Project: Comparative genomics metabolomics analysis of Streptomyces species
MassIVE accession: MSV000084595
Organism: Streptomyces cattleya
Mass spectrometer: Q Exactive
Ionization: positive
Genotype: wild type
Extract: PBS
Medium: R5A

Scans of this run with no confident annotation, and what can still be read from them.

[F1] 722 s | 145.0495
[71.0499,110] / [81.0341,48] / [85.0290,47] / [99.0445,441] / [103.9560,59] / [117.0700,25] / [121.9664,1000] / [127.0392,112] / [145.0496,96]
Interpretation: Ion formula C6H9O4+; adduct and structure open. Some main peaks are unassigned, so the spectrum may be mixed.

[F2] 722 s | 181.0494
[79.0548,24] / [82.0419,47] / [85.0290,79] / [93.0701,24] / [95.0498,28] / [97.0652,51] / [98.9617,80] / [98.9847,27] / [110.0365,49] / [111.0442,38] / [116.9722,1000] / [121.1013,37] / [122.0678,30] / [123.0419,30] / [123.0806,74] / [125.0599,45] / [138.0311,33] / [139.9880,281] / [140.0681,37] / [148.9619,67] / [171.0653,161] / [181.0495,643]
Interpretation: Ion formula C9H9O4+; adduct and structure open. Some main peaks are unassigned, so the spectrum may be mixed.

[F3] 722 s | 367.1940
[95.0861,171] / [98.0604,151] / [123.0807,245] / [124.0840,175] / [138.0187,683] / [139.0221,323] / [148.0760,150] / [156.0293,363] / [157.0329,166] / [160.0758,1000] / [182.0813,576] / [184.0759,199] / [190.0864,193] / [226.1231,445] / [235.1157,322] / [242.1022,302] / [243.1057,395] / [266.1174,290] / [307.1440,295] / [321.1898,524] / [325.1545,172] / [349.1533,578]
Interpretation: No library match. Formula: undetermined. Precursor loses CH2O2 to 321.1898. By mass alone: 123.0807 C8H11O+, 98.0604 C5H8NO+, 95.0861 C7H11+.

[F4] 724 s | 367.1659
[95.0860,55] C7H11+ / [98.0606,41] C5H8NO+ / [123.0807,67] C8H11O+ / [138.0187,172] C6H4NO3+ / [139.0223,89] / [140.0705,41] C7H10NO2+ / [156.0294,84] C6H6NO4+ / [160.0758,253] C10H10NO+ / [182.0813,142] C9H12NO3+ (C12H11NO lost) / [184.0757,56] C12H10NO+ (C9H13NO3 lost) / [190.0864,41] C11H12NO2+ (C10H11NO2 lost) / [226.1229,120] C15H16NO+ (C6H7NO3 lost) / [234.1128,46] C13H16NO3+ (C8H7NO lost) / [235.1159,76] / [242.1021,69] / [243.1058,105] / [266.1175,90] C17H16NO2+ (C4H7NO2 lost) / [307.1445,82] C19H19N2O2+ (C2H4O2 lost) / [321.1898,129] / [325.1546,55] C19H21N2O3+ (C2H2O lost) / [349.1534,149] / [367.1645,1000] precursor
Interpretation: Likely formula C21H22N2O4 ([M+H]+, ion C21H23N2O4+). A better scan would help confirm this.
Possible structures for C21H22N2O4 [M+H]+ (probability): Speradine a, CC(=O)C1=C(O)C2C3C4C(=O)N(C)c5cccc(c54)CC3C(C)(C)N2C1=O 0.17; something else 0.83

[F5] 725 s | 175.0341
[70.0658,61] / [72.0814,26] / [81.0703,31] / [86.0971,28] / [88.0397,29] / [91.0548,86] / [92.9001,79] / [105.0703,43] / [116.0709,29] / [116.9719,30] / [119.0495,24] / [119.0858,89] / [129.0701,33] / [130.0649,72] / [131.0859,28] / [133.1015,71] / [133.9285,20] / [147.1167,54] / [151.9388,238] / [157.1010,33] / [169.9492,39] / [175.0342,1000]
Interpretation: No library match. Formula: undetermined. By mass alone: 88.0397 C3H6NO2+.

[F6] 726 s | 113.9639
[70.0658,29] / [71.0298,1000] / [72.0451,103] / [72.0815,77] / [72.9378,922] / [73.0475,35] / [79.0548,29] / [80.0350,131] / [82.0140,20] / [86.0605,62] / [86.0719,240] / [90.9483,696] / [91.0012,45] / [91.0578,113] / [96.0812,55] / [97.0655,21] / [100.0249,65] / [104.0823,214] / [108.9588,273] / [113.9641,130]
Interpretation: Likely iron adduct ion: FeC2H4NO+.

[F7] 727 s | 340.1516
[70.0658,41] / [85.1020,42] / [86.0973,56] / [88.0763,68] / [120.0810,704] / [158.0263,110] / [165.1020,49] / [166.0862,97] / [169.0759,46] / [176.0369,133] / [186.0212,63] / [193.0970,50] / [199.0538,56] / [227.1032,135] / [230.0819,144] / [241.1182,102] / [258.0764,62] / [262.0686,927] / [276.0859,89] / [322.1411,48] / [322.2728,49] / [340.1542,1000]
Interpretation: Ion formula C18H23NNaO4+; adduct and structure open. This ion alone may not settle the call.

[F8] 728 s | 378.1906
[81.0704,77] C6H9+ / [93.0705,33] / [95.0496,43] C6H7O+ / [120.0812,79] C8H10N+ / [122.0969,34] / [126.0552,83] C6H8NO2+ / [138.0554,74] C7H8NO2+ / [152.0344,139] C7H6NO3+ / [170.0448,1000] C7H8NO4+ / [180.0653,117] C9H10NO3+ (C11H18O3 lost) / [206.1180,35] / [218.0809,104] C12H12NO3+ (C8H16O3 lost) / [220.1329,58] C13H18NO2+ (C7H10O4 lost) / [223.1235,37] / [230.1178,208] C14H16NO2+ (C6H12O4 lost) / [236.0918,139] C12H14NO4+ (C8H14O2 lost) / [248.1282,776] C14H18NO3+ (C6H10O3 lost) / [264.0866,51] C13H14NO5+ (C7H14O lost) / [266.1297,82] / [314.1749,36] / [342.1691,78] / [360.1338,122]
Interpretation: Likely formula C20H27NO6 ([M+H]+, ion C20H28NO6+).

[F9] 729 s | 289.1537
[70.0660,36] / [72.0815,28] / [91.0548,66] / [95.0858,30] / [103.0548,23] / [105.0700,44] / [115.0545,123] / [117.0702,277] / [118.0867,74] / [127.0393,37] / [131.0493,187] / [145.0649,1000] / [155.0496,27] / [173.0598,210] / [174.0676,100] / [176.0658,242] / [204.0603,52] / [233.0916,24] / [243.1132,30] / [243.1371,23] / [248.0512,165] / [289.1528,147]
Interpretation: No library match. Ranked ion formulas (unconfirmed): C16H21N2O3+ (score 0.10, explains 74%). By mass alone: 118.0867 C5H12NO2+, 117.0702 C9H9+, 115.0545 C9H7+, 91.0548 C7H7+.

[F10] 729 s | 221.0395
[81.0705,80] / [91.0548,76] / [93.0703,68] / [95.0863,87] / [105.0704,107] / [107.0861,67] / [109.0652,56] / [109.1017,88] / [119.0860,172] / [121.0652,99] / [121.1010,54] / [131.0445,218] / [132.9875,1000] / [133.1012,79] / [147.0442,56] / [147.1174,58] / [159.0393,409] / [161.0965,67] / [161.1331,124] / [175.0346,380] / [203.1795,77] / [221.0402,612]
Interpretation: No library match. Ranked ion formulas (unconfirmed): C8H14O3PS+ (score 0.32, explains 66%). Precursor loses CH2O2 to 175.0346. By mass alone: 121.0652 C8H9O+, 105.0704 C8H9+, 91.0548 C7H7+.

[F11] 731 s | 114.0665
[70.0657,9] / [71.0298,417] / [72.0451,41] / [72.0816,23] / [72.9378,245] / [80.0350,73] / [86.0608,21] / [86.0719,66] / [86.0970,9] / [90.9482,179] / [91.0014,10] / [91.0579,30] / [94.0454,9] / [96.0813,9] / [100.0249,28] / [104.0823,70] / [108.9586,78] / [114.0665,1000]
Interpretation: Ion formula probably C4H8N3O+. The call may need more than this one scan.

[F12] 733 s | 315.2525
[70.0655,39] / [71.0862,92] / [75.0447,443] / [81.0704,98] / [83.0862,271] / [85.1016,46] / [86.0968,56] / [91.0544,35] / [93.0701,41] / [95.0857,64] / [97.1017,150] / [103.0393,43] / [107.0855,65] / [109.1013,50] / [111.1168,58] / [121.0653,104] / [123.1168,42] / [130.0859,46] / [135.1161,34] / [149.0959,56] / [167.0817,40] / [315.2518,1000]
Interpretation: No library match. Formula: undetermined. By mass alone: 123.1168 C9H15+, 111.1168 C8H15+, 109.1013 C8H13+, 107.0855 C8H11+, 103.0393 C4H7O3+, 97.1017 C7H13+, 95.0857 C7H11+, 93.0701 C7H9+, 91.0544 C7H7+, 86.0968 C5H12N+, 85.1016 C6H13+, 83.0862 C6H11+, 81.0704 C6H9+, 75.0447 C3H7O2+, 71.0862 C5H11+, 70.0655 C4H8N+.

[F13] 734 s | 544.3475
[79.0549,325] C6H7+ / [81.0705,979] C6H9+ / [82.0738,244] / [83.0497,212] C5H7O+ / [83.0861,252] C6H11+ / [91.0547,321] C7H7+ / [93.0704,476] C7H9+ / [95.0497,242] C6H7O+ / [95.0860,1000] C7H11+ / [96.0892,276] / [97.0288,260] C5H5O2+ / [105.0703,379] C8H9+ / [107.0859,387] C8H11+ / [109.1015,766] C8H13+ / [110.1048,279] / [119.0858,335] C9H11+ / [121.1013,398] C9H13+ / [133.1013,307] C10H13+ / [135.1170,276] C10H15+ / [143.0340,280] C6H7O4+ / [145.1010,234] C11H13+ / [147.1167,250] C11H15+
Interpretation: Likely formula C28H46O9 ([M+NH4]+, ion C28H50NO9+).
Possible structures for C28H46O9 [M+NH4]+ (probability): Butyrolactol A, CC(CC=CC=CCCC=CC=CCCC(C)(C)C)C(O)C(O)C(O)C(O)C(O)C1OC(=O)C(O)C1O 0.12; something else 0.88

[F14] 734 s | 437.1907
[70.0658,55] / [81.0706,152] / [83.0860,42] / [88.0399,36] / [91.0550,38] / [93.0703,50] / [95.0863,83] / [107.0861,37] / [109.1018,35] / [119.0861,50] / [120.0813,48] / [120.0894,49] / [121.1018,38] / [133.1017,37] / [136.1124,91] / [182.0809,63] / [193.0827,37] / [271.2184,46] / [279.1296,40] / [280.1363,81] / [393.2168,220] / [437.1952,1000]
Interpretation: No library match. Formula: undetermined. By mass alone: 136.1124 C9H14N+, 133.1017 C10H13+, 121.1018 C9H13+, 120.0813 C8H10N+, 119.0861 C9H11+, 109.1018 C8H13+, 107.0861 C8H11+, 95.0863 C7H11+, 93.0703 C7H9+, 91.0550 C7H7+, 88.0399 C3H6NO2+, 83.0860 C6H11+, 81.0706 C6H9+, 70.0658 C4H8N+. Possible markers: 120.0813 (phenylalanine immonium), 91.0550 (benzyl or tropylium), 70.0658 (proline immonium).

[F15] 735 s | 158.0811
[70.0294,56] C3H4NO+ (C4H8O2 lost) / [70.0658,111] C4H8N+ (C3H4O3 lost) / [74.0606,49] C3H8NO+ (C4H4O2 lost) / [74.9382,46] / [84.0449,107] C4H6NO+ (C3H6O2 lost) / [84.0814,266] C5H10N+ (C2H2O3 lost) / [86.0604,86] C4H8NO+ (C3H4O2 lost) / [86.0970,217] C5H12N+ (C2O3 lost) / [90.0191,405] C2H4NO3+ (C5H8 lost) / [98.0606,175] C5H8NO+ (C2H4O2 lost) / [99.0810,71] C6H11O+ (CHNO2 lost) / [102.0192,147] C3H4NO3+ (C4H8 lost) / [102.0554,139] C4H8NO2+ (C3H4O lost) / [102.0918,1000] C5H12NO+ (C2O2 lost) / [112.0761,488] C6H10NO+ (CH2O2 lost) / [112.1124,477] / [115.9642,52] / [116.0710,111] C5H10NO2+ (C2H2O lost) / [130.0654,64] / [134.9727,65] / [140.0707,81] C7H10NO2+ (H2O lost) / [158.0813,462] precursor
Interpretation: Likely formula C7H11NO3 ([M+H]+, ion C7H12NO3+).

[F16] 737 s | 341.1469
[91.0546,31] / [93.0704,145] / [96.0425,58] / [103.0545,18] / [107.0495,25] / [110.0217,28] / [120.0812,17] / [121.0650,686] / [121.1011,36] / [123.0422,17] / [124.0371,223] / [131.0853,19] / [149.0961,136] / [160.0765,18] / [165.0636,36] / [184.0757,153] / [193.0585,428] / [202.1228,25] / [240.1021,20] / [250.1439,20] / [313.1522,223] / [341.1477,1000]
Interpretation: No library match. Formula: undetermined. Precursor loses CO to 313.1522. By mass alone: 149.0961 C10H13O+, 121.1011 C9H13+, 121.0650 C8H9O+, 93.0704 C7H9+.

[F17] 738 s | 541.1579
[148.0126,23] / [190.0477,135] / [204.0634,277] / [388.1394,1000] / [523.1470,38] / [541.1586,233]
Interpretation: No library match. Ranked ion formulas (unconfirmed): C28H26N2NaO8+ (score 0.26, explains 95%).

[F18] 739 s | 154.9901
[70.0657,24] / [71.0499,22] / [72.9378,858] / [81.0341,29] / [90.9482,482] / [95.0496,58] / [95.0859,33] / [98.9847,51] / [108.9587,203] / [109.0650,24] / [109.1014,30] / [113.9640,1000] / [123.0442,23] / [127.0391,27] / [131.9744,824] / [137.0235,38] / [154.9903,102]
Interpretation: Likely inorganic or metal-containing ion.

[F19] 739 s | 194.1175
[107.0495,115] C7H7O+ (C4H9NO lost) / [111.9687,30] / [129.9792,23] / [135.0441,897] C8H7O2+ (C3H9N lost) / [144.0294,23] / [148.0761,19] / [194.1176,1000] precursor
Interpretation: Tentatively (4-carboxyphenyl)methyl-trimethylazanium, C[N+](C)(C)Cc1ccc(C(=O)O)cc1 or a related isomer (C11H16NO2, [M]+).
Possible structures for C11H16NO2 [M]+ (probability): (4-carboxyphenyl)methyl-trimethylazanium, C[N+](C)(C)Cc1ccc(C(=O)O)cc1 0.49; (3-carboxyphenyl)methyl-trimethylazanium, C[N+](C)(C)Cc1cccc(C(=O)O)c1 0.06; something else 0.45

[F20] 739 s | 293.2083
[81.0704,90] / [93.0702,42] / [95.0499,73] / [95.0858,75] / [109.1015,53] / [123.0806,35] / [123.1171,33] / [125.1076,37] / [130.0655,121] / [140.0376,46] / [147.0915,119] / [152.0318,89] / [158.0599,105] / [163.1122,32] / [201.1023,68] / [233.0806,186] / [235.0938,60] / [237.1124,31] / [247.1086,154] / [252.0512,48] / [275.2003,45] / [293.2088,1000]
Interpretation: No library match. Formula: undetermined. By mass alone: 123.1171 C9H15+, 109.1015 C8H13+, 95.0858 C7H11+, 93.0702 C7H9+, 81.0704 C6H9+.

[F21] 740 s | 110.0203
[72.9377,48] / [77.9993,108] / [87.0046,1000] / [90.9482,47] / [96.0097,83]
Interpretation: Likely magnesium adduct ion: MgC2H4N3O+. A better scan would help confirm this.

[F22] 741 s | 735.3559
[81.0342,108] C5H5O+ / [81.0705,21] / [85.0290,39] / [95.0857,26] / [98.9846,1000] H4O4P+ / [99.0446,31] / [109.0287,190] C6H5O2+ / [109.1018,26] / [116.9950,32] / [127.0391,65] C6H7O3+ / [145.0499,25] / [155.0100,29] / [163.0604,63] C6H11O5+ / [173.0210,301] C3H10O6P+ / [239.2377,22] / [261.0371,301] C6H14O9P+ / [335.0737,563] C9H20O11P+ / [383.2780,36]
Interpretation: Ion formula probably C31H60O17P+.
